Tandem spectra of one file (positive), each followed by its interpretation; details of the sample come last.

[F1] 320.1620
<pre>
70.0656/82 (C4H8N+)
86.0967/10 (C5H12N+)
88.0395/4 (C3H6NO2+)
104.0531/3
113.0711/28 (C5H9N2O+)
116.0708/27 (C5H10NO2+)
120.0810/15 (C8H10N+)
127.0868/100 (C6H11N2O+)
130.0652/10 (C9H8N+)
132.0810/4
132.1020/3
143.0454/5 (C5H7N2O3+)
146.0602/5 (C9H8NO+)
155.0817/45 (C7H11N2O2+)
158.0841/3
159.0918/3
161.0743/12
166.0869/2
177.1025/9 (C10H13N2O+)
188.0710/34 (C11H10NO2+)
189.0696/4
205.0970/10 (C11H13N2O2+)
243.0764/3
260.1035/3
263.1397/14 (C14H19N2O3+)
274.1190/5 (C14H16N3O3+)
285.0865/3
302.1140/3
303.1341/2
320.1620/8 (precursor)
</pre>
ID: [M+H]+ of C16H21N3O4; a weak lead is Gly-Phe-Pro, NCC(=O)NC(Cc1ccccc1)C(=O)N1CCCC1C(=O)O or something close to it. Eluted at 165 s.
Chance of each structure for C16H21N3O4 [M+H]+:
- Gly-Phe-Pro, NCC(=O)NC(Cc1ccccc1)C(=O)N1CCCC1C(=O)O 0.34
- Gly-Pro-Phe, NCC(=O)N1CCCC1C(=O)NC(Cc1ccccc1)C(=O)O 0.15
- not listed 0.51

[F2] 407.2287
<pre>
70.0656/15 (C4H8N+)
72.0813/3
84.0810/26 (C5H10N+)
86.0967/26 (C5H12N+)
101.1077/2
120.0813/7 (C8H10N+)
127.0871/3
129.1025/100 (C6H13N2O+)
130.0502/4
136.0763/3
147.0769/4 (C5H11N2O3+)
164.1074/13 (C10H14NO+)
168.1020/2
196.1330/4 (C11H18NO2+)
197.1650/2
203.1037/3
210.1138/9 (C11H16NO3+)
211.1049/3
212.1281/4 (C11H18NO3+)
230.1396/6 (C11H20NO4+)
242.1867/12 (C12H24N3O2+)
245.1863/5 (C12H25N2O3+)
263.1391/2
277.1909/3
294.1823/5 (C15H24N3O3+)
308.1578/8 (C13H23N3NaO4+)
323.1972/42 (C17H27N2O4+)
353.2077/6 (C18H29N2O5+)
371.2168/8
389.2295/3
</pre>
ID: Ion C18H32N4NaO5+, likely [M+Na]+ of C18H32N4O5; structure open. A better scan would help confirm this. Eluted at 166 s.

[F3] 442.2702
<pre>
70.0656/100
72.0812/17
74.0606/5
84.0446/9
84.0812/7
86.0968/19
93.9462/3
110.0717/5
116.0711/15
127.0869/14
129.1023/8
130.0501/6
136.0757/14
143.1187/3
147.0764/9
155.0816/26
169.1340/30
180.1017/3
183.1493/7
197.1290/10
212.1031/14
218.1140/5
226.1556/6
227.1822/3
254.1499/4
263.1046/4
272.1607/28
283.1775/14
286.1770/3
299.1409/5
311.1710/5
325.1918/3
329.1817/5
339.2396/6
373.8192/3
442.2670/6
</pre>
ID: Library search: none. Formula: undetermined. Small ions: 169.1340 C9H17N2O+, 155.0816 C7H11N2O2+, 147.0764 C5H11N2O3+, 136.0757 C8H10NO+, 130.0501 C5H8NO3+, 129.1023 C6H13N2O+, 127.0869 C6H11N2O+, 116.0711 C5H10NO2+, 86.0968 C5H12N+, 84.0812 C5H10N+, 84.0446 C4H6NO+, 72.0812 C4H10N+, 70.0656 C4H8N+. Possible markers: 86.0968 (leucine or isoleucine immonium), 70.0656 (proline immonium). Eluted at 169 s.

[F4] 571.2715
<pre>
55.0550/2
70.0656/46 (C4H8N+)
72.0812/49 (C4H10N+)
74.0604/5 (C3H8NO+)
185.0565/5
187.1082/100 (C8H15N2O3+)
230.1148/3
240.0986/5 (C10H14N3O4+)
258.1107/3
268.0934/24 (C11H14N3O5+)
286.1047/11 (C11H16N3O6+)
339.1673/3
367.1635/8
</pre>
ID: Tentative composition C24H39N6O10+. Eluted at 170 s.

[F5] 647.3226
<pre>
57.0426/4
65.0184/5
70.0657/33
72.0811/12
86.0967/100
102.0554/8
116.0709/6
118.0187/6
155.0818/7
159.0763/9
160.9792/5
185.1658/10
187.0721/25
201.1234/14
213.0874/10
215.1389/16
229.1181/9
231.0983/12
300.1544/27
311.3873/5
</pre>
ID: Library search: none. Formula: undetermined. Small ions: 159.0763 C6H11N2O3+, 155.0818 C7H11N2O2+, 116.0709 C5H10NO2+, 102.0554 C4H8NO2+, 86.0967 C5H12N+, 72.0811 C4H10N+, 70.0657 C4H8N+. Possible markers: 86.0967 (leucine or isoleucine immonium), 70.0657 (proline immonium). Eluted at 171 s.

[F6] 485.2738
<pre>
70.0656/100 (C4H8N+)
72.0812/25 (C4H10N+)
84.0447/4
84.0811/2
86.0602/5 (C4H8NO+)
86.0967/6 (C5H12N+)
110.0714/4
127.0868/16 (C6H11N2O+)
129.1024/18 (C6H13N2O+)
141.0661/3
155.0818/88 (C7H11N2O2+)
157.0976/9 (C7H13N2O2+)
172.1088/3
175.1074/10 (C7H15N2O3+)
212.1031/3
226.1549/6 (C11H20N3O2+)
232.1297/6 (C9H18N3O4+)
254.1501/31 (C12H20N3O3+)
283.1785/2
311.1718/4
329.1827/98 (C14H25N4O5+)
382.2461/2
410.2422/3
</pre>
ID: Ion C21H37N6O7+, likely [M+H]+ of C21H36N6O7; structure open. A better scan would help confirm this. Eluted at 171 s.

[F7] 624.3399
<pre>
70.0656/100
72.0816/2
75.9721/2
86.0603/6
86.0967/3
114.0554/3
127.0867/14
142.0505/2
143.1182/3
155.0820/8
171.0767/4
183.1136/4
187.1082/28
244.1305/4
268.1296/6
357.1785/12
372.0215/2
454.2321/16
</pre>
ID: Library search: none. Formula: undetermined. Small ions: 155.0820 C7H11N2O2+, 127.0867 C6H11N2O+, 86.0603 C4H8NO+, 70.0656 C4H8N+. Possible markers: 70.0656 (proline immonium). Eluted at 173 s.

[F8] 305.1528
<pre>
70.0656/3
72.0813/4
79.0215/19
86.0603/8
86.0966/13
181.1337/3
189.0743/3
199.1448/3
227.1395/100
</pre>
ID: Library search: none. Candidate ion formulas, none certain: C13H25N2O4S+, score 0.21. Small ions: 86.0966 C5H12N+, 86.0603 C4H8NO+. Eluted at 173 s.

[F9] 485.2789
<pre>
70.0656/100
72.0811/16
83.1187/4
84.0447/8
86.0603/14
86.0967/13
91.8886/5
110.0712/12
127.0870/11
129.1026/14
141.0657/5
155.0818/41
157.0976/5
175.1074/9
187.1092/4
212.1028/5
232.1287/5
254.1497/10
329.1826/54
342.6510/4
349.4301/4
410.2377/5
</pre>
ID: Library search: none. Formula: undetermined. Small ions: 155.0818 C7H11N2O2+, 141.0657 C6H9N2O2+, 129.1026 C6H13N2O+, 127.0870 C6H11N2O+, 110.0712 C5H8N3+, 86.0967 C5H12N+, 86.0603 C4H8NO+, 84.0447 C4H6NO+, 72.0811 C4H10N+, 70.0656 C4H8N+. Possible markers: 70.0656 (proline immonium). Eluted at 174 s.

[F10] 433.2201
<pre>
70.0656/78 (C4H8N+)
72.0812/9 (C4H10N+)
84.0447/21 (C4H6NO+)
84.0810/4
86.0602/4 (C4H8NO+)
86.0967/24 (C5H12N+)
101.0711/3
110.0714/5 (C5H8N3+)
112.0871/15 (C5H10N3+)
113.0712/6 (C5H9N2O+)
115.0868/16 (C5H11N2O+)
116.0706/8 (C5H10NO2+)
120.0811/30 (C8H10N+)
129.0661/5 (C5H9N2O2+)
129.1027/7 (C6H13N2O+)
140.0818/5 (C6H10N3O+)
154.0610/8 (C6H8N3O2+)
166.0866/23 (C9H12NO2+)
171.0773/3
173.1288/4 (C8H17N2O2+)
181.0974/12 (C9H13N2O2+)
201.1237/3
206.0931/4
208.1093/3
209.0925/18 (C10H13N2O3+)
217.1187/3
223.1195/4
240.1454/9 (C10H18N5O2+)
251.1144/10 (C11H15N4O3+)
252.0985/5 (C11H14N3O4+)
263.1407/3
268.1408/15 (C11H18N5O3+)
269.1248/7 (C11H17N4O4+)
286.1516/100 (C11H20N5O4+)
305.1613/3
433.2202/88 (precursor)
</pre>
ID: Ion C20H29N6O5+, likely [M+H]+ of C20H28N6O5; structure open. Eluted at 174 s.
Chance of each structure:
- N=C(N)NCCCC(NC(=O)C1CCC(=O)N1)C(=O)NC(Cc1ccccc1)C(=O)O as [M+H]+ (in silico) 0.16
- Glu-Arg-Phe, NC(N)=NCCCC(NC(=O)C(N)CCC(=O)O)C(=O)NC(Cc1ccccc1)C(=O)O as [M+H-H2O]+ 0.05
- not listed 0.79

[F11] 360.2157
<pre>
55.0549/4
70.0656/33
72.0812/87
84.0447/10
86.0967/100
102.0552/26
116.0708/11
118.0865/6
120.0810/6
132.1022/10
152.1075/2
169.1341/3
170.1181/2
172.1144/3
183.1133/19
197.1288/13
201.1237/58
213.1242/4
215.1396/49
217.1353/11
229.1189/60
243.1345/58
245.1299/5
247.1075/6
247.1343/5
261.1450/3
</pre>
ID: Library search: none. Formula: undetermined. Small ions: 132.1022 C6H14NO2+, 120.0810 C8H10N+, 118.0865 C5H12NO2+, 116.0708 C5H10NO2+, 102.0552 C4H8NO2+, 86.0967 C5H12N+, 84.0447 C4H6NO+, 72.0812 C4H10N+, 70.0656 C4H8N+. Possible markers: 86.0967 (leucine or isoleucine immonium), 70.0656 (proline immonium). Eluted at 176 s.

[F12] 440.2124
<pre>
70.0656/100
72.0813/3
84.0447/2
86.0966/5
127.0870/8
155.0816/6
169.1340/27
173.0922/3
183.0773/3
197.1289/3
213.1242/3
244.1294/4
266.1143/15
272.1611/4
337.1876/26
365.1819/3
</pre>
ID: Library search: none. Formula: undetermined. Small ions: 169.1340 C9H17N2O+, 155.0816 C7H11N2O2+, 127.0870 C6H11N2O+, 70.0656 C4H8N+. Possible markers: 70.0656 (proline immonium). Eluted at 177 s.

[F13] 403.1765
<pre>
56.0502/3
60.0561/7
70.0656/34 (C4H8N+)
72.0812/14 (C4H10N+)
74.0604/2
84.0809/2
86.0967/31 (C5H12N+)
91.8883/3
104.0531/3
112.0874/8 (C5H10N3+)
115.0870/4
129.1027/11 (C6H13N2O+)
130.1062/3
132.1021/11 (C6H14NO2+)
133.1058/4
140.0822/3
141.1024/3
143.1183/4 (C7H15N2O+)
157.0972/3
157.1088/3
171.1135/2
183.1250/9 (C8H15N4O+)
185.0921/3
187.1443/4
195.0767/5 (C9H11N2O3+)
200.1513/8 (C8H18N5O+)
212.1026/2
213.0877/17 (C9H13N2O4+)
227.1145/3
233.1490/3
246.1458/2
247.1486/2
255.1086/10 (C10H15N4O4+)
272.1359/100 (C10H18N5O4+)
375.1821/22 (C14H27N6O4S+)
403.1761/29 (precursor)
</pre>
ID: Tentative composition C15H27N6O5S+. Eluted at 178 s.
Chance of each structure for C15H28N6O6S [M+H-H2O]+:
- Arg-Asp-Met, CSCCC(NC(=O)C(CC(=O)O)NC(=O)C(N)CCCN=C(N)N)C(=O)O 0.47
- not listed 0.53

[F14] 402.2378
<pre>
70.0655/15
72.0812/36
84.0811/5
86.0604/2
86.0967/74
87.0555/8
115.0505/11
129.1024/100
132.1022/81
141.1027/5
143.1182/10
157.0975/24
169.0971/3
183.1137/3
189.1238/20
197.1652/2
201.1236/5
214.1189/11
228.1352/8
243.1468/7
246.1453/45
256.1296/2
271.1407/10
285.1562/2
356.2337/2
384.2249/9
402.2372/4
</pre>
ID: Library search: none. Formula: undetermined. Small ions: 157.0975 C7H13N2O2+, 143.1182 C7H15N2O+, 141.1027 C7H13N2O+, 132.1022 C6H14NO2+, 129.1024 C6H13N2O+, 115.0505 C4H7N2O2+, 87.0555 C3H7N2O+, 86.0967 C5H12N+, 72.0812 C4H10N+, 70.0655 C4H8N+. Possible markers: 86.0967 (leucine or isoleucine immonium). Eluted at 180 s.

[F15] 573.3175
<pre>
60.0563/3
70.0656/100 (C4H8N+)
72.0815/5 (C4H10N+)
86.0604/16 (C4H8NO+)
86.0967/7 (C5H12N+)
91.8878/2
98.0604/4
112.0872/43 (C5H10N3+)
113.0719/3
115.0872/7 (C5H11N2O+)
116.0707/13 (C5H10NO2+)
120.0808/9 (C8H10N+)
127.0869/20 (C6H11N2O+)
129.1028/4
140.0824/11 (C6H10N3O+)
143.0824/6 (C6H11N2O2+)
152.0824/2
154.0979/9 (C7H12N3O+)
155.0819/30 (C7H11N2O2+)
157.1088/21 (C6H13N4O+)
169.1088/66 (C7H13N4O+)
171.0772/7 (C7H11N2O3+)
186.1360/4 (C7H16N5O+)
197.1038/26 (C8H13N4O2+)
214.1328/3
217.1344/16 (C13H17N2O+)
245.1297/3
263.1408/4
286.1049/6
302.1519/4
413.2314/5 (C21H29N6O3+)
417.1973/8
430.2585/3
476.2640/4
556.2911/4
573.3162/25 (precursor)
</pre>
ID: [M+H]+ of C27H40N8O6; a weak lead is NC(N)=NCCCC(N)C(=O)NCC(=O)N1CCCC1C(=O)NC(Cc1ccccc1)C(=O)N1CCCC1C(=O)O or something close to it. Eluted at 183 s.
Chance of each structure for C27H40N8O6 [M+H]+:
- NC(N)=NCCCC(N)C(=O)NCC(=O)N1CCCC1C(=O)NC(Cc1ccccc1)C(=O)N1CCCC1C(=O)O 0.42
- not listed 0.58

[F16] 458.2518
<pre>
50.9169/3
60.0562/4
70.0656/100 (C4H8N+)
72.0811/7 (C4H10N+)
84.0448/3
84.0810/7 (C5H10N+)
86.0605/4 (C4H8NO+)
86.0967/19 (C5H12N+)
98.0604/3
110.0718/3
112.0872/32 (C5H10N3+)
115.0869/9 (C5H11N2O+)
116.0709/3
120.0811/3
127.0870/17 (C6H11N2O+)
129.1026/9 (C6H13N2O+)
140.0823/8 (C6H10N3O+)
143.1182/3
152.0826/3
154.0981/7 (C7H12N3O+)
155.0821/17 (C7H11N2O2+)
157.1088/18 (C6H13N4O+)
169.1088/35 (C7H13N4O+)
183.1490/3
185.1653/3
186.1357/3
197.1038/26 (C8H13N4O2+)
214.1304/7 (C8H16N5O2+)
217.1346/7 (C13H17N2O+)
229.1568/4
230.1581/3
246.1467/3
311.1833/9 (C13H23N6O3+)
413.2306/9 (C21H29N6O3+)
430.2575/68 (C21H32N7O3+)
458.2519/47 (precursor)
</pre>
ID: Tentative composition C22H32N7O4+. Eluted at 184 s.
Chance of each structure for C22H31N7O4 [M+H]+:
- N=C(N)NCCCC1NC(=O)CNC(=O)C2CCCN2C(=O)C(Cc2ccccc2)NC1=O (in silico) 0.08
- N=C(N)NCCCC1NC(=O)C(Cc2ccccc2)NC(=O)C2CCCN2C(=O)CNC1=O (in silico) 0.04
- not listed 0.88

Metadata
Source: Bacteroides thetaiotaomicron
MS platform: Q Exactive
Preparation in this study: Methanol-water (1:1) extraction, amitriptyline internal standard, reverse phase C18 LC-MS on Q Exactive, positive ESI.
Material: culture supernatant
Extract: methanol-water (1:1)
Setting: anaerobic
Treatment: reference chemical mix
Time: 24 h
Method: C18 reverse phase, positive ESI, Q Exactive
Medium: diluted BHI
Strain: VPI-5482
Dose: 50 uL
Dataset: Bacteroides thetaiotaomicron
Repository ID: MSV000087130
